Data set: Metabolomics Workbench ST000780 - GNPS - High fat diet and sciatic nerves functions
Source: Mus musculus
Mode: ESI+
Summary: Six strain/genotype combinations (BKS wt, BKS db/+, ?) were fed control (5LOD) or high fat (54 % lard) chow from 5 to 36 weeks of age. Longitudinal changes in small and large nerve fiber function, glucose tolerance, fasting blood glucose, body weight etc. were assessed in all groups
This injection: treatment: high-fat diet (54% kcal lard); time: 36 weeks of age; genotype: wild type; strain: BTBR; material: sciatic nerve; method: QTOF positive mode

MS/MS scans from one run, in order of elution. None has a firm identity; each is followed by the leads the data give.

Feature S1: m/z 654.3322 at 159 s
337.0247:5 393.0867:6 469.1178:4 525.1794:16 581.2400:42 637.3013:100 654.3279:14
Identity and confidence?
Ion formula probably C33H54NO8P2+.

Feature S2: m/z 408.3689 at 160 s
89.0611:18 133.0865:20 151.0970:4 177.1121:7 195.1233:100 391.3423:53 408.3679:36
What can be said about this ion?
[M+NH4]+ of C22H46O5; a weak lead is 2-[2-[2-(2-tetradecoxyethoxy)ethoxy]ethoxy]ethanol, CCCCCCCCCCCCCCOCCOCCOCCOCCO or something close to it.
Possible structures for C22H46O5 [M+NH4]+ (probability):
2-[2-[2-(2-tetradecoxyethoxy)ethoxy]ethoxy]ethanol, CCCCCCCCCCCCCCOCCOCCOCCOCCO (0.51)
other (0.49)

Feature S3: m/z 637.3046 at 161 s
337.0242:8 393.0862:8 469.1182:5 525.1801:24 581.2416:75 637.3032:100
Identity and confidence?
Ion formula probably C33H51O8P2+. This ion alone may not settle the call.

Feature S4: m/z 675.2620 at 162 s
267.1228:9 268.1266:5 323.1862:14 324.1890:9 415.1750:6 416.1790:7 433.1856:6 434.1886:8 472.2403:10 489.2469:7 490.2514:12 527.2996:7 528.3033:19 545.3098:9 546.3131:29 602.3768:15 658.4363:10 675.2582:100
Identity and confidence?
Ion formula probably C33H50KO8P2+. This ion alone may not settle the call.

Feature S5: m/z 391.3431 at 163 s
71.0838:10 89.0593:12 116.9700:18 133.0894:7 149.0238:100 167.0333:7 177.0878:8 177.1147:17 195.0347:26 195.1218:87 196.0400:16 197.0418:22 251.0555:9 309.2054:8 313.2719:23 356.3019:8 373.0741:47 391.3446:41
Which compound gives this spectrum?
Ion formula probably C22H47O5+.

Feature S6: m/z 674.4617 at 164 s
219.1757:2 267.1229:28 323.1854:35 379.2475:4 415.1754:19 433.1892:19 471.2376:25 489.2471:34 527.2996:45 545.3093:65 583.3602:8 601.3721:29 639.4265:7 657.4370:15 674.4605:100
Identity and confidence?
Likely CC(C)(C)c1cc(CCC(=O)OCC(CO)(CO)COC(=O)CCc2cc(C(C)(C)C)c(O)c(C(C)(C)C)c2)cc(C(C)(C)C)c1O (C39H60O8, [M+NH4]+).
Possible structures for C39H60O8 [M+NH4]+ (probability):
CC(C)(C)c1cc(CCC(=O)OCC(CO)(CO)COC(=O)CCc2cc(C(C)(C)C)c(O)c(C(C)(C)C)c2)cc(C(C)(C)C)c1O (0.71)
other (0.29)

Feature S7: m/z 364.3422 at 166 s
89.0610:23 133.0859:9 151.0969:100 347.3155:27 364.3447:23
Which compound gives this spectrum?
[M+NH4]+ of C20H42O4; probably 2-[2-(2-tetradecoxyethoxy)ethoxy]ethanol, CCCCCCCCCCCCCCOCCOCCOCCO or a near isomer.
Possible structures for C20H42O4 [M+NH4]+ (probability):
2-[2-(2-tetradecoxyethoxy)ethoxy]ethanol, CCCCCCCCCCCCCCOCCOCCOCCO (0.72)
other (0.28)

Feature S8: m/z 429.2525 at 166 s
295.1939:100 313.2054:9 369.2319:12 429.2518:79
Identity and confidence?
Tentative formulas, best first: C28H33N2O2+ (score 0.25, explains 81%); C19H43O6P2+ (score 0.18, explains 81%). Losses from the precursor: C2H4O2 to 369.2319.

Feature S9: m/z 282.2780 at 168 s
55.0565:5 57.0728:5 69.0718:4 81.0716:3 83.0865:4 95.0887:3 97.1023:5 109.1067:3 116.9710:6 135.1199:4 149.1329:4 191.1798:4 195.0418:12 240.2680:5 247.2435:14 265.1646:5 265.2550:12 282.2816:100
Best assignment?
C18H36NO+; most likely C18H35NO as [M+H]+. No structure assigned.

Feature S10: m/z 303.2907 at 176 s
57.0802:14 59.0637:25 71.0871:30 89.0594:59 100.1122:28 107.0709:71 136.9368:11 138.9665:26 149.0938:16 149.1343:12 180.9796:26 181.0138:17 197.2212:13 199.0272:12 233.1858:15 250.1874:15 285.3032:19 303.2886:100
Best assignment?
Small ions: 107.0709 C4H11O3+, 100.1122 C6H14N+, 89.0594 C4H9O2+. Often a marker: 89.0594 (polyethylene glycol unit); isomers are possible.

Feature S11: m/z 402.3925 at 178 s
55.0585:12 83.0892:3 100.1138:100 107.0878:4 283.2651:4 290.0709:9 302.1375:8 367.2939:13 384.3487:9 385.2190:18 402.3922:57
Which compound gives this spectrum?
Ion formula probably C24H52NO3+. This scan alone may not settle the call.

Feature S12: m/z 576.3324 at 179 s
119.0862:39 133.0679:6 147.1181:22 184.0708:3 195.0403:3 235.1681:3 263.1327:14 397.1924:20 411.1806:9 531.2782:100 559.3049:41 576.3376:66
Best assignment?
Losses from the precursor: NH3 to 559.3049, C2H7N to 531.2782. Small ions: 119.0862 C9H11+.

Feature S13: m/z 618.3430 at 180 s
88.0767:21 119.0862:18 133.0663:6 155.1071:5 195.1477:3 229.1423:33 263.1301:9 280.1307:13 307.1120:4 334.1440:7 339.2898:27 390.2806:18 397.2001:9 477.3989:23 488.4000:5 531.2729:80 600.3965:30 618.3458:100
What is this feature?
Small ions: 119.0862 C9H11+, 88.0767 C4H10NO+.

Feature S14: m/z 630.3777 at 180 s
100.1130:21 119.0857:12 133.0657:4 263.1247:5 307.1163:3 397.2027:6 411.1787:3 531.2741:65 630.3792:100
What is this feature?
Small ions: 119.0857 C9H11+, 100.1130 C6H14N+.

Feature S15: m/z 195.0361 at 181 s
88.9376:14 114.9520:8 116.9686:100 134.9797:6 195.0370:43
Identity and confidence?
Likely inorganic or metal-containing ion.
